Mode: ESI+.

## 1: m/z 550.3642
strong (>30%): 121.101 [C9H13+] 236.101 247.243 [C18H31+] 265.253 [C18H33O+] 339.290 [C21H39O3+]
medium (5-30%): 81.070 [C6H9+] 83.086 [C6H11+] 93.070 [C7H9+] 95.086 [C7H11+] 97.101 [C7H13+] 107.086 [C8H11+] 109.101 [C8H13+] 111.117 [C8H15+] 123.117 [C9H15+] 135.117 [C10H15+] 141.018 [C6H5O4+] 149.133 [C11H17+] 163.148 [C12H19+] 171.113 [C8H15N2O2+] 283.262 294.143 357.301 [C21H41O4+]
What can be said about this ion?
Tentative composition C33H48N3O4+. tR 5.5 min.

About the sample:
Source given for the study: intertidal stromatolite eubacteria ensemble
MS platform: Q Exactive
Preparation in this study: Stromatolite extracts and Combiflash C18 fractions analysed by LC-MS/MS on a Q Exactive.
Sample: setting: intertidal pool
Project: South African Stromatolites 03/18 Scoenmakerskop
